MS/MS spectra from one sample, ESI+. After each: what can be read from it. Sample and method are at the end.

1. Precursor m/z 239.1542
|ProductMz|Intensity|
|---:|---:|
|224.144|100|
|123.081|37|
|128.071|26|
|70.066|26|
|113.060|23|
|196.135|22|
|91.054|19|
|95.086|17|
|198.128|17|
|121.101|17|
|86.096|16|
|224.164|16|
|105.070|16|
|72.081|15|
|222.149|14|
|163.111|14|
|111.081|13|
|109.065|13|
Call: Fragments with one fitting formula: 105.070 C8H9+, 91.054 C7H7+, 86.096 C5H12N+, 72.081 C4H10N+, 70.066 C4H8N+. Often a marker: 91.054 (benzyl or tropylium), 86.096 (leucine or isoleucine immonium), 70.066 (proline immonium); isomers are possible. No formula scored well. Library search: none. Retention time: 207 s.

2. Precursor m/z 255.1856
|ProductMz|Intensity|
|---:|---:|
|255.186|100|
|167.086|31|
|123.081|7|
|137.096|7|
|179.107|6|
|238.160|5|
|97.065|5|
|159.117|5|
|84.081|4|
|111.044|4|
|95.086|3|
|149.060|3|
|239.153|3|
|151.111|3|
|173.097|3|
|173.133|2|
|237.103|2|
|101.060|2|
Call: Neutral losses: NH3 to 238.160. Assigned ions: 238.160 C17H20N+, 167.086 C13H11+. [M+H]+ of C17H22N2; best candidate, uncertain: N'-[(4-phenylphenyl)methyl]butane-1,4-diamine, NCCCCNCc1ccc(-c2ccccc2)cc1. Confidence 0.55. Retention time: 209 s.
Chance of each structure for C17H22N2 [M+H]+: N'-[(4-phenylphenyl)methyl]butane-1,4-diamine, NCCCCNCc1ccc(-c2ccccc2)cc1 (0.55); N'-(3,3-diphenylpropyl)ethane-1,2-diamine, NCCNCCC(c1ccccc1)c1ccccc1 (0.04); other (0.41)

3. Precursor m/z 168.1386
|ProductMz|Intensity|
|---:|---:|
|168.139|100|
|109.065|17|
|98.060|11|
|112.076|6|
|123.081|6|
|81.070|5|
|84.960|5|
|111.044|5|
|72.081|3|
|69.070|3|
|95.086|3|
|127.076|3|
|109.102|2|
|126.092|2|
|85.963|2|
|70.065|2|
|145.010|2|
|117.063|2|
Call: Neutral losses: C3H6 to 126.092, C2H7N to 123.081, C4H8 to 112.076, C3H9N to 109.065. Assigned ions: 109.065 C7H9O+, 98.060 C5H8NO+. Ion C10H18NO+, likely [M+H]+ of C10H17NO; structure open. Confidence 0.87. Retention time: 211 s.

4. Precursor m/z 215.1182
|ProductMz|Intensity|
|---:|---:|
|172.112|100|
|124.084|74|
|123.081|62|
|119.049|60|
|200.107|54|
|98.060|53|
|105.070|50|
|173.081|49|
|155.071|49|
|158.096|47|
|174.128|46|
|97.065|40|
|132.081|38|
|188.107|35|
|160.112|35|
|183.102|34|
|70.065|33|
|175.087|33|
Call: Neutral losses: HCN to 188.107, HNCO to 172.112. Best ion formula, uncertain: C13H15N2O+. Confidence 0.89. Retention time: 213 s.

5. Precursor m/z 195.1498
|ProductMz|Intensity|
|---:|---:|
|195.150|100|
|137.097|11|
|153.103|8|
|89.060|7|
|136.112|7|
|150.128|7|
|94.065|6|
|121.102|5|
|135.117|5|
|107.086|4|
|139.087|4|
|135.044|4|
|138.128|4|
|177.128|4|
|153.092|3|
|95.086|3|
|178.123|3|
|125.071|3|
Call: Neutral losses: NH3 to 178.123, C3H6 to 153.103, CH3NO to 150.128, C4H8 to 139.087. Best ion formula, uncertain: C11H19N2O+. This scan alone may not settle the call. Confidence 0.89. Retention time: 215 s.

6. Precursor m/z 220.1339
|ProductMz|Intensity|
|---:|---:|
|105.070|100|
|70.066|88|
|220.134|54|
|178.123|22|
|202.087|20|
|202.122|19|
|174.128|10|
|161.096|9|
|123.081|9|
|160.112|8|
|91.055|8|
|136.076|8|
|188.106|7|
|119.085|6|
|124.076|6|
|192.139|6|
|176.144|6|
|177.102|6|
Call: Neutral losses: C2H2O to 178.123, CH2O2 to 174.128. Assigned ions: 105.070 C8H9+, 70.066 C4H8N+. Ion C13H18NO2+, likely [M+H]+ of C13H17NO2; structure open. Confidence 0.85. Retention time: 216 s.
Chance of each structure for C13H17NO2 [M+H]+: 2-phenylethyl (2S)-pyrrolidine-2-carboxylate, O=C(OCCc1ccccc1)C1CCCN1 (0.06); (2-ethylphenyl) pyrrolidine-2-carboxylate, CCc1ccccc1OC(=O)C1CCCN1 (0.04); other (0.90)

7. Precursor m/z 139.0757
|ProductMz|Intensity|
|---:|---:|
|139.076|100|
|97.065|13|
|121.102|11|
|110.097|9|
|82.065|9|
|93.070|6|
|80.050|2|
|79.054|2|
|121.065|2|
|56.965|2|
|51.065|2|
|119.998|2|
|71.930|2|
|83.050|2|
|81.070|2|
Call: Neutral losses: H2O to 121.065, C2H2O to 97.065, CH2O2 to 93.070, C2H4O2 to 79.054. Peaks explained: 97.065 C6H9O+, 93.070 C7H9+. Ion C8H11O2+, likely [M+H]+ of C8H10O2; structure open. Retention time: 216 s.

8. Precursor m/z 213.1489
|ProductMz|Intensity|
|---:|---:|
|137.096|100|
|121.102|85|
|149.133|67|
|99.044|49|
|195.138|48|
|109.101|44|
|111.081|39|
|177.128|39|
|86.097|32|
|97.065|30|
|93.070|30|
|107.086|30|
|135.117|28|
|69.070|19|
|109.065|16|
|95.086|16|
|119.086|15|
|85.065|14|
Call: Neutral losses: H2O to 195.138, 2 H2O to 177.128, CH2O2 + H2O to 149.133. Fragments with one fitting formula: 149.133 C11H17+, 137.096 C9H13O+, 121.102 C9H13+, 109.101 C8H13+, 99.044 C5H7O2+. No formula scored well. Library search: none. Retention time: 217 s.

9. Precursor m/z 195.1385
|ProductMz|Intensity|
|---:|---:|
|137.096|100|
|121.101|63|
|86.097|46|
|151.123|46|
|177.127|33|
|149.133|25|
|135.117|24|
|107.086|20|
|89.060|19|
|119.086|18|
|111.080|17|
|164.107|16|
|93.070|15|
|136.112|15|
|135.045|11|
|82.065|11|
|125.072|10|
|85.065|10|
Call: Neutral losses: CH2O2 to 149.133, C2H4O2 to 135.117. Fragments with one fitting formula: 151.123 C9H15N2+, 149.133 C11H17+, 137.096 C9H13O+, 121.101 C9H13+, 86.097 C5H12N+. Often a marker: 86.097 (leucine or isoleucine immonium); isomers are possible. No formula scored well. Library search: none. Retention time: 217 s.

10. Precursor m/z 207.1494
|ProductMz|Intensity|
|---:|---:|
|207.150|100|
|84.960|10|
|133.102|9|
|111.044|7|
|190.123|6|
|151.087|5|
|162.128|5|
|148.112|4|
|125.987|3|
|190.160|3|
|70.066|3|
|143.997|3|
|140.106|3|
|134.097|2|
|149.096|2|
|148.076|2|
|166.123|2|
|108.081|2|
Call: Neutral losses: NH3 to 190.123, CH3NO to 162.128, C4H8 to 151.087, C3H9N to 148.076. Main product ions: 190.123 C12H16NO+, 133.102 C10H13+. Composition C12H19N2O+; not identified further. Confidence 0.97. Retention time: 217 s.

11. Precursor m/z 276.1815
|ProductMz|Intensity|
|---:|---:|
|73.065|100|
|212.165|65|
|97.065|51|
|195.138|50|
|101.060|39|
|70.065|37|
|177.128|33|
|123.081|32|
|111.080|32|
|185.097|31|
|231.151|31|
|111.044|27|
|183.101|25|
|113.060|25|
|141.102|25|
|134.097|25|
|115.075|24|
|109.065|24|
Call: Neutral losses: CH2O2 + H2O to 212.165. Composition C13H26NO5+; not identified further. This scan alone may not settle the call. Confidence 0.94. Retention time: 218 s.

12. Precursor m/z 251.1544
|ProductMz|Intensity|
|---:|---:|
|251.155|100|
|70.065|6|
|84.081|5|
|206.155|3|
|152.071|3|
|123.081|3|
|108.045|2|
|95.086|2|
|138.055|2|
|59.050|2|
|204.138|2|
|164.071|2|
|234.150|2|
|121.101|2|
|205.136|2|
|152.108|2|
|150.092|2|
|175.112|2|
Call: Fragment formulas: 84.081 C5H10N+, 70.065 C4H8N+. Best ion formula, uncertain: C17H19N2+. Retention time: 218 s.

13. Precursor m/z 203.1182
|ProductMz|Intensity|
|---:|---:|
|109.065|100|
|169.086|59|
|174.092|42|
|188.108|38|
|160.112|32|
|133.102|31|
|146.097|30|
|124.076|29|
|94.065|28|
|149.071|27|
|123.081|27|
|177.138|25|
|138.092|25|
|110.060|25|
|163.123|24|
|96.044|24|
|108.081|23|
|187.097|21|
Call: Neutral losses: HNCO to 160.112. Composition C12H15N2O+; not identified further. This scan alone may not settle the call. Confidence 0.91. Retention time: 218 s.

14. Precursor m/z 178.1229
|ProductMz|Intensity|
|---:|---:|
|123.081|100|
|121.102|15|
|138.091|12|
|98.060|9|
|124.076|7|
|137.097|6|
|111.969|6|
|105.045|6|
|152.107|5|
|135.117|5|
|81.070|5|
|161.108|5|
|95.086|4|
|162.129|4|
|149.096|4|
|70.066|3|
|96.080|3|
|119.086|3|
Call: Main product ions: 138.091 C8H12NO+, 123.081 C8H11O+, 121.102 C9H13+. Ion C11H16NO+, likely [M+H]+ of C11H15NO; structure open. Confidence 0.73. Retention time: 219 s.

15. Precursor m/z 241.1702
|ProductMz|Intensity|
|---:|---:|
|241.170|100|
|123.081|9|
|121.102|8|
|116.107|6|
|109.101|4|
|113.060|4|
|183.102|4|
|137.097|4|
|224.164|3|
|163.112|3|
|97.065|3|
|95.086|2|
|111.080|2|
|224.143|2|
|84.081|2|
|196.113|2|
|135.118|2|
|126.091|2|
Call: Neutral losses: NH3 to 224.143, C2H7N to 196.113. Composition C16H21N2+; not identified further. This scan alone may not settle the call. Retention time: 219 s.

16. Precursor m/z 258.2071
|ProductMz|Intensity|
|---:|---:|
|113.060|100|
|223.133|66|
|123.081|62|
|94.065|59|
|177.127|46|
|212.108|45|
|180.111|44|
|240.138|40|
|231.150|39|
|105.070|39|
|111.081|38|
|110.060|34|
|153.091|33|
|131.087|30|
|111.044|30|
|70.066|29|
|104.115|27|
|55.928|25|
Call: Fragments with one fitting formula: 113.060 C6H9O2+, 111.081 C7H11O+, 70.066 C4H8N+. Often a marker: 70.066 (proline immonium); isomers are possible. No formula scored well. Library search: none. Retention time: 220 s.

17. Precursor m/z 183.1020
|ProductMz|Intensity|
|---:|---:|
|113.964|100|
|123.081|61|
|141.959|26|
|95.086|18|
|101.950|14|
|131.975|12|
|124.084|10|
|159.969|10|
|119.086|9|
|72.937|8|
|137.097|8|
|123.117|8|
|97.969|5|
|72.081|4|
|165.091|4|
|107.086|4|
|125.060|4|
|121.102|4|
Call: Neutral losses: C2H4O2 to 123.081. Assigned ions: 165.091 C10H13O2+, 137.097 C9H13O+, 123.081 C8H11O+, 119.086 C9H11+, 95.086 C7H11+. Ion C10H15O3+, likely [M+H]+ of C10H14O3; structure open. Some main peaks are unassigned, so the spectrum may be mixed. Retention time: 221 s.

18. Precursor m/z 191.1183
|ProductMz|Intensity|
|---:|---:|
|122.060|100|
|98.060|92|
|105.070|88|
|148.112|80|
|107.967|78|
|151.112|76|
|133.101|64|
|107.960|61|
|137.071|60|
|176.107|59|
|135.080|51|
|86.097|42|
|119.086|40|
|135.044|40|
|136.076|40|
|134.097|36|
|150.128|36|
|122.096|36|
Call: Neutral losses: HNCO to 148.112. Best ion formula, uncertain: C11H15N2O+. This scan alone may not settle the call. Confidence 0.80. Retention time: 221 s.

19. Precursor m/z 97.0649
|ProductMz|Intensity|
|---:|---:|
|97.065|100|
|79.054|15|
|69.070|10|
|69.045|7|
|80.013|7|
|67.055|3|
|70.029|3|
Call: Neutral losses: H2O to 79.054, CO to 69.070, CH2O to 67.055. Assigned ions: 79.054 C6H7+, 69.070 C5H9+, 67.055 C5H7+. Ion C6H9O+, likely [M+H]+ of C6H8O; structure open. Confidence 0.85. Retention time: 222 s.
Chance of each structure for C6H8O [M+H]+: 2-cyclohexen-1-one, O=C1C=CCCC1 (0.13); 3-methyl-2-cyclopenten-1-one, CC1=CC(=O)CC1 (0.11); CC1=CCCC1=O (0.06); other (0.70)

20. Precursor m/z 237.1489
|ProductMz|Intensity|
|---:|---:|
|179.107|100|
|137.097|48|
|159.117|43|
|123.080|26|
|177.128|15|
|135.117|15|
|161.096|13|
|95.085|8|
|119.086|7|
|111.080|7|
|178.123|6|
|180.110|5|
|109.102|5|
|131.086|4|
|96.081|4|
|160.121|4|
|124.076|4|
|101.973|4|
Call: Neutral losses: C2H4O2 to 177.128. Fragment formulas: 179.107 C11H15O2+, 159.117 C12H15+, 137.097 C9H13O+. Ion C14H21O3+, likely [M+H]+ of C14H20O3; structure open. Confidence 0.79. Retention time: 226 s.
Chance of each structure for C14H20O3 [M+H]+: CC(=O)C=C(C)C12OOC(C=C1C)CC2(C)C (0.47); CC(=O)C=C(C)C12OC1(C)C1OC1CC2(C)C (0.12); 4-[5-(4-oxopentan-2-yl)furan-2-yl]pentan-2-one, CC(=O)CC(C)c1ccc(C(C)CC(C)=O)o1 (0.10); other (0.31)

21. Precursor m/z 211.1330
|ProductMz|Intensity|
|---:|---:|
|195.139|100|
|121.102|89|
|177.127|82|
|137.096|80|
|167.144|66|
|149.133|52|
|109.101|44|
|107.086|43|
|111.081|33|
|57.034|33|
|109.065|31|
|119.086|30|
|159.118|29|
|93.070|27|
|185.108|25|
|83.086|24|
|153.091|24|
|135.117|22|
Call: Neutral losses: CO2 to 167.144. Fragments with one fitting formula: 167.144 C11H19O+, 149.133 C11H17+, 137.096 C9H13O+, 121.102 C9H13+, 109.101 C8H13+. No formula scored well. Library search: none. Retention time: 228 s.

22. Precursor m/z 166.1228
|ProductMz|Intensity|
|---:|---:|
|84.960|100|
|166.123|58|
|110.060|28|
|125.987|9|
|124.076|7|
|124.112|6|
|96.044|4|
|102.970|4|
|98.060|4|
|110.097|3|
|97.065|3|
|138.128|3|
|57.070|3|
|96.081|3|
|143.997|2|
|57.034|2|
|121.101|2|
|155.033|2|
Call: Neutral losses: C4H8 to 110.060. Best ion formula, uncertain: C10H16NO+. Some main peaks are unassigned, so the spectrum may be mixed. Retention time: 228 s.

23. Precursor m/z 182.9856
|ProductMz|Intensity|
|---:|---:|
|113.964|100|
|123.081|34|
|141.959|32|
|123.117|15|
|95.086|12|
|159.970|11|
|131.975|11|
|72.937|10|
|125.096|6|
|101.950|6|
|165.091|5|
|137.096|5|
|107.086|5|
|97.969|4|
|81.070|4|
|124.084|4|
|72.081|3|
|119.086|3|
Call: Likely iron adduct ion: FeC5H7N2O2+. Confidence 0.75. Retention time: 230 s.

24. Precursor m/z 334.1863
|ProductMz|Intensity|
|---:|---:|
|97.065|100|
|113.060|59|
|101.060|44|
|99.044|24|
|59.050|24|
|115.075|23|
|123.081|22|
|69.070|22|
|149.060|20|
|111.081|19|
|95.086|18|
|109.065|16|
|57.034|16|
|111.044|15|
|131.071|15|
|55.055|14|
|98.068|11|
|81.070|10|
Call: Fragments: 113.060 C6H9O2+, 101.060 C5H9O2+, 99.044 C5H7O2+, 97.065 C6H9O+. Ion C15H28NO7+, likely [M+NH4]+ of C15H24O7; structure open. Confidence 0.90. Retention time: 231 s.
Chance of each structure for C15H24O7 [M+NH4]+: CC1(C)OCC(C2OC(C)(C)OC2C2OC(C)(C)OC2=O)O1 (0.11); other (0.89)

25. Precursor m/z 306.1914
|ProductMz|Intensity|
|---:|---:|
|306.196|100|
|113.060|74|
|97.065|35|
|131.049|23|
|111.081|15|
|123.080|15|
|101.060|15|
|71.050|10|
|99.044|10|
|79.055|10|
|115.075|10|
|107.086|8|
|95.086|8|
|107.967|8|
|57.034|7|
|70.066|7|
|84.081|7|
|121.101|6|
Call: Fragments with one fitting formula: 113.060 C6H9O2+, 111.081 C7H11O+, 101.060 C5H9O2+, 97.065 C6H9O+, 71.050 C4H7O+. No formula scored well. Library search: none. Retention time: 231 s.

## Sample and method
Organism: Homo sapiens
Acquired on: Q Exactive
This injection: material: tooth crown (enamel and dentin); treatment: hydrogen peroxide bleaching; method: C18 LC-MS/MS positive mode DDA, Q Exactive
Title: phase 3 300 human teeth samples
